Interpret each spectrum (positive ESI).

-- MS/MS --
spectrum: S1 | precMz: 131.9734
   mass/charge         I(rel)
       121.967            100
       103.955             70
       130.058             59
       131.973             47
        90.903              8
Reads as inorganic or metal-containing ion. This scan alone may not settle the call. (p = 0.68). Observed at 3.2 min.

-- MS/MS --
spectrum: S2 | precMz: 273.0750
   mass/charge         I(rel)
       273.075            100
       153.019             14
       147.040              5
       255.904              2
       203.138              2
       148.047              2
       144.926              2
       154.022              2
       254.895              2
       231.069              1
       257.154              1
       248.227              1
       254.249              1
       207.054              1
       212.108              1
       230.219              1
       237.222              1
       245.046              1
Likely formula C15H12O5 ([M+H]+, ion C15H13O5+). Observed at 3.8 min.

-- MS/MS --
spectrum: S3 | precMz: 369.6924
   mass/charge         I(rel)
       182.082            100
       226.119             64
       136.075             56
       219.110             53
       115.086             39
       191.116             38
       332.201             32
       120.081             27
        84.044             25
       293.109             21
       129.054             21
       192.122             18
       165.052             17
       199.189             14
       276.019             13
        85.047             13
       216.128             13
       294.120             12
By mass alone: 120.081 C8H10N+, 115.086 C5H11N2O+. Observed at 3.1 min.

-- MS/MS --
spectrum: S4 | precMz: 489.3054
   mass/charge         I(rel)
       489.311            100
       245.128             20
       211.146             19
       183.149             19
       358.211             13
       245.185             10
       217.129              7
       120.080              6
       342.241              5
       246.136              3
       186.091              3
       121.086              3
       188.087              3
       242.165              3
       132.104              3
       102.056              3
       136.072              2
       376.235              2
Tentative composition C26H41N4O5+. (p = 0.63). Observed at 3.5 min.
Assigned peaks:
- 120.080 C8H10N+
- 121.086 C5H13O3+
- 136.072 C3H10N3O3+
- 183.149 C10H19N2O+
- 186.091 C12H12NO+
- 211.146 C16H19+
- 217.129 C8H17N4O3+
- 242.165 C15H20N3+
- 245.128 C14H17N2O2+
- 245.185 C12H25N2O3+
- 342.241 C22H32NO2+
- 358.211 C20H28N3O3+
- 489.311 C26H41N4O5+ (precursor)

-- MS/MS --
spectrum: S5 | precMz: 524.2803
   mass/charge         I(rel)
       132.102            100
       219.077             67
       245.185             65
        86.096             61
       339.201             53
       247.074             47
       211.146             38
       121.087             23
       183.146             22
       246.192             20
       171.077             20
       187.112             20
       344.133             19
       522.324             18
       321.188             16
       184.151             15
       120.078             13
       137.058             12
By mass alone: 86.096 C5H12N+. Observed at 4.1 min.

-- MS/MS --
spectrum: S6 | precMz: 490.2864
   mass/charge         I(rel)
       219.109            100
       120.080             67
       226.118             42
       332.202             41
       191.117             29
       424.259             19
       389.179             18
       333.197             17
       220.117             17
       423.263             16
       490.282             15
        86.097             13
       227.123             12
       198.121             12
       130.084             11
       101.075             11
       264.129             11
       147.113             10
By mass alone: 86.097 C5H12N+. Observed at 3.3 min.

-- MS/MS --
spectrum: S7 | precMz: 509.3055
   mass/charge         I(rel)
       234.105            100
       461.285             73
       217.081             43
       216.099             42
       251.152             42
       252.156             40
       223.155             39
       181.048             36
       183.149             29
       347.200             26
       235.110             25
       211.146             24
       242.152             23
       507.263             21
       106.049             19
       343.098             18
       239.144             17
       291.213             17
By mass alone: 106.049 C3H8NO3+. Observed at 3.5 min.

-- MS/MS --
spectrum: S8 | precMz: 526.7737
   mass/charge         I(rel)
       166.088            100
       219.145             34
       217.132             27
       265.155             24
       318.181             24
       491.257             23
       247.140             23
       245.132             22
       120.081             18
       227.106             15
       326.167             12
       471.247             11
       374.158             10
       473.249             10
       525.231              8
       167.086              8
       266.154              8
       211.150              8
By mass alone: 120.081 C8H10N+. Observed at 4.0 min.

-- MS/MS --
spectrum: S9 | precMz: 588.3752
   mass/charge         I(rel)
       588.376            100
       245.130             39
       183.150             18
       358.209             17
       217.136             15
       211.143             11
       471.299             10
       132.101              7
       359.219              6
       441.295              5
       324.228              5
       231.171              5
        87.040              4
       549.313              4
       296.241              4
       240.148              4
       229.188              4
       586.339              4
Tentative composition C31H50N5O6+. (p = 0.65). Observed at 3.6 min.
Assigned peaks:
- 183.150 C10H19N2O+
- 211.143 C11H19N2O2+
- 231.171 C11H23N2O3+
- 240.148 C15H18N3+
- 245.130 C19H17+
- 324.228 C17H30N3O3+
- 441.295 C23H41N2O6+
- 588.376 C31H50N5O6+ (precursor)
Possible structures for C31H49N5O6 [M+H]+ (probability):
- CCC(C)C(NC(=O)C(NC(=O)C1CCCN1C(=O)C(N)Cc1ccccc1)C(C)CC)C(=O)NC(C(=O)O)C(C)C, p=0.20
- CCC(C)C(NC(=O)C1CCCN1C(=O)C(N)Cc1ccccc1)C(=O)NC(CC(C)C)C(=O)NC(C(=O)O)C(C)C, p=0.18
- none of these, p=0.62

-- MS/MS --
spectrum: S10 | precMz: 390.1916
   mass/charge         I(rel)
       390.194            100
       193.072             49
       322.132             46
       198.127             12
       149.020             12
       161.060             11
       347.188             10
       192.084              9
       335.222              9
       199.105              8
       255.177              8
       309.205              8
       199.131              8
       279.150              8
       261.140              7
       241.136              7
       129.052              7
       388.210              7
[M+H]+ of C22H23N5O2; best candidate, uncertain: Roquefortine C, C=CC(C)(C)C12CC3C(O)=NC(=Cc4cnc[nH]4)C(=O)N3C1Nc1ccccc12. Observed at 3.9 min.

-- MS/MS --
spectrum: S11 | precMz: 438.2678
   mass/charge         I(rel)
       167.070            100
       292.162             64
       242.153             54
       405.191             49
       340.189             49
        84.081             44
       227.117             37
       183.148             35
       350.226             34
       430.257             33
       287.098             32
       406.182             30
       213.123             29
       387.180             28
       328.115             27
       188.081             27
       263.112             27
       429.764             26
By mass alone: 84.081 C5H10N+. Observed at 3.1 min.

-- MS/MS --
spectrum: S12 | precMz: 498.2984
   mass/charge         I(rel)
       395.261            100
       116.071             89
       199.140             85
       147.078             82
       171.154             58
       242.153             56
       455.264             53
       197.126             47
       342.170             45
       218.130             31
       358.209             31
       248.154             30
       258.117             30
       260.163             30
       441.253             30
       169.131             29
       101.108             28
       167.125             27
By mass alone: 116.071 C5H10NO2+, 101.108 C5H13N2+. Observed at 3.7 min.

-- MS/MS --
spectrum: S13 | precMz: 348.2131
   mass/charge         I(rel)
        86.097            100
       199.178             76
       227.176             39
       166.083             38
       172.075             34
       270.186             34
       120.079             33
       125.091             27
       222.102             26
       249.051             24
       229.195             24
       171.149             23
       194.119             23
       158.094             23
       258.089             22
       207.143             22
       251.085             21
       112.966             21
Ion formula C18H31NNaO4+; adduct and structure open. Another ion of the same compound would help confirm this. Observed at 3.6 min.

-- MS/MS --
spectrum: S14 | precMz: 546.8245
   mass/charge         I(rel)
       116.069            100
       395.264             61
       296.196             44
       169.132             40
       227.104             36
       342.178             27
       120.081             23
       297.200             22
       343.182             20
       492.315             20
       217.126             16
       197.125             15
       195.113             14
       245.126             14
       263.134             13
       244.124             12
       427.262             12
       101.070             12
By mass alone: 120.081 C8H10N+, 116.069 C5H10NO2+, 101.070 C4H9N2O+. Observed at 3.7 min.

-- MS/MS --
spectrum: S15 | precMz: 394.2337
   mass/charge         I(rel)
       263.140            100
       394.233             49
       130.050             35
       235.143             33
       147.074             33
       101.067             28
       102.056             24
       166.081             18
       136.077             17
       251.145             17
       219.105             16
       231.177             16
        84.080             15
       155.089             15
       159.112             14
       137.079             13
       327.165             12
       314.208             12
Tentative composition C20H32N3O5+. (p = 0.58). Observed at 2.7 min.
Assigned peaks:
- 84.080 C5H10N+
- 102.056 C4H8NO2+
- 130.050 C5H8NO3+
- 136.077 C8H10NO+
- 159.112 C7H15N2O2+
- 166.081 C4H12N3O4+
- 235.143 C13H19N2O2+
- 263.140 C14H19N2O3+
- 394.233 C20H32N3O5+ (precursor)
Possible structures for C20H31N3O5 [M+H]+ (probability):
- Tyr-Val-Leu, CC(C)CC(NC(=O)C(NC(=O)C(N)Cc1ccc(O)cc1)C(C)C)C(=O)O, p=0.14
- CCCCC(NC(=O)C(NC(=O)C(N)Cc1ccc(O)cc1)C(C)C)C(=O)O, p=0.07
- Val-Tyr-Ile, CCC(C)C(NC(=O)C(Cc1ccc(O)cc1)NC(=O)C(N)C(C)C)C(=O)O, p=0.06
- Tyr-Val-Ile, CCC(C)C(NC(=O)C(NC(=O)C(N)Cc1ccc(O)cc1)C(C)C)C(=O)O, p=0.05
- none of these, p=0.68

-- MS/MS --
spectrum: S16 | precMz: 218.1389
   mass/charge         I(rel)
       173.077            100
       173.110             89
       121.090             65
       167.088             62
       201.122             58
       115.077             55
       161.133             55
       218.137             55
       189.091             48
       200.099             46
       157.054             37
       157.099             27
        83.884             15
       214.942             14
Ion formula C10H20NO4+; adduct and structure open. This scan alone may not settle the call. Some main peaks are unassigned, so the spectrum may be mixed. Observed at 2.8 min.

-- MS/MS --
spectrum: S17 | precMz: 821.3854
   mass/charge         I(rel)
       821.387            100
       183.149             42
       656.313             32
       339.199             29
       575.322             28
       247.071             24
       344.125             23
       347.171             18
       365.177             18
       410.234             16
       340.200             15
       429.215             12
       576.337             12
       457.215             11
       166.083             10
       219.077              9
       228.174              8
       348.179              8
Tentative composition C37H57N8O11S+. (p = 0.63). Observed at 3.2 min.
Assigned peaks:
- 183.149 C10H19N2O+
- 228.174 C16H22N+
- 821.387 C37H57N8O11S+ (precursor)
Possible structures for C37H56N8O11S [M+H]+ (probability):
- CCC(C)C(NC(=O)C1CCCN1C(=O)C(CCSC)NC(=O)C(N)CC(=O)O)C(=O)NC(CCC(N)=O)C(=O)NC(C)C(=O)NC(Cc1ccccc1)C(=O)O, p=0.38
- none of these, p=0.62

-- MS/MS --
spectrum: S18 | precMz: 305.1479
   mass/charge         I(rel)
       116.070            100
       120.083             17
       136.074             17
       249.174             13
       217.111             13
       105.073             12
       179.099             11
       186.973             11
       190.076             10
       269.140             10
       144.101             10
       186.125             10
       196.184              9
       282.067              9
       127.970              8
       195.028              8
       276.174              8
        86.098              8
Tentative formulas, best first: C16H21N2O4+, score 0.15. By mass alone: 116.070 C5H10NO2+, 86.098 C5H12N+. Observed at 3.0 min.

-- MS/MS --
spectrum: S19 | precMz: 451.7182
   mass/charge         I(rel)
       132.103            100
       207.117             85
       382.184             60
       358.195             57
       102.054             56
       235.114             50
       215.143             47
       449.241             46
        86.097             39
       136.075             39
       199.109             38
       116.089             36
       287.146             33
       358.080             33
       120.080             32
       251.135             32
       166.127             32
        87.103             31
By mass alone: 120.080 C8H10N+, 102.054 C4H8NO2+, 86.097 C5H12N+. Observed at 3.5 min.

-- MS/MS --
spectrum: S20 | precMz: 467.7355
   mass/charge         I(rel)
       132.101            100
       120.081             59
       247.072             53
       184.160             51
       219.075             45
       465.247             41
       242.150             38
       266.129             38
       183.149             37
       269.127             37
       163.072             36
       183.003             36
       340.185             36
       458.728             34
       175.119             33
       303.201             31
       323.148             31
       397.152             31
By mass alone: 120.081 C8H10N+. Observed at 3.8 min.

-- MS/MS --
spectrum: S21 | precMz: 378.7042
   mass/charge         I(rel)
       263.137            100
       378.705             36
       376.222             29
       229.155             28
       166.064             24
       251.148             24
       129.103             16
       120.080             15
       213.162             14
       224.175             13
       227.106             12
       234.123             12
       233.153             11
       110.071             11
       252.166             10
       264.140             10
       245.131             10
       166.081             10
By mass alone: 120.080 C8H10N+. Observed at 2.9 min.

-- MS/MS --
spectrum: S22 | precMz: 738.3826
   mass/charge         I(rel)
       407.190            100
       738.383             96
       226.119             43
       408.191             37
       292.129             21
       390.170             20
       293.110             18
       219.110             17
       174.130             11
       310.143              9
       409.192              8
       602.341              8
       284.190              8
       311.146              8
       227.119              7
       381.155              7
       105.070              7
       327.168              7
Tentative composition C37H52N7O9+. (p = 0.58). Observed at 3.2 min.
Assigned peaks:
- 105.070 C8H9+
- 226.119 C10H16N3O3+
- 227.119 C14H15N2O+
- 284.190 C9H26N5O5+
- 293.110 C9H17N4O7+
- 738.383 C37H52N7O9+ (precursor)
Possible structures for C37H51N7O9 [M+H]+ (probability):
- CC(C)CC(NC(=O)C(C)NC(=O)C(N)Cc1ccccc1)C(=O)N1CCCC1C(=O)NC(CCC(N)=O)C(=O)NC(Cc1ccc(O)cc1)C(=O)O, p=0.20
- none of these, p=0.80

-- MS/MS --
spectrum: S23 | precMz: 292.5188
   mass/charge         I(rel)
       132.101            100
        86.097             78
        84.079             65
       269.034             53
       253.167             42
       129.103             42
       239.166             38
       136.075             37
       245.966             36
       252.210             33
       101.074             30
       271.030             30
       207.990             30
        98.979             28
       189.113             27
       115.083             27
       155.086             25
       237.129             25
By mass alone: 86.097 C5H12N+, 84.079 C5H10N+. Observed at 3.1 min.

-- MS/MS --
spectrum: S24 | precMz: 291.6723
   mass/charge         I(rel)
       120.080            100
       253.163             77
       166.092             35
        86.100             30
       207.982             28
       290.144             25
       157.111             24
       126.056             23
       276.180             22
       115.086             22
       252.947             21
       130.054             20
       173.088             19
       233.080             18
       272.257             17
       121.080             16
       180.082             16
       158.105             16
Not annotated. Observed at 3.3 min.

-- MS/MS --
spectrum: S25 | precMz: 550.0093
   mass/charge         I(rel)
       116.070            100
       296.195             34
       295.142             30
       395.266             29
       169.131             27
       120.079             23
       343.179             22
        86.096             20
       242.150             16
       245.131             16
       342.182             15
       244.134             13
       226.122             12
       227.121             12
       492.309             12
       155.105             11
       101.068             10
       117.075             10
By mass alone: 116.070 C5H10NO2+, 86.096 C5H12N+. Observed at 3.7 min.

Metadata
Organism or sample type: Homo sapiens
Mass spectrometer: maXis
Preparation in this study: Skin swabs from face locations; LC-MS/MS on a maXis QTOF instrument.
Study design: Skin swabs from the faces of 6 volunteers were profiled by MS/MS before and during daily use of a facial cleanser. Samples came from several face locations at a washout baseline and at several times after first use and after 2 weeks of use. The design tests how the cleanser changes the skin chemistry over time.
Time: day 14, 88 hours after use
Treatment: Colgate facial cleanser
Material: facial skin swab
Project: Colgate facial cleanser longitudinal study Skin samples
Tags: Facial cleanser, skin, temporal
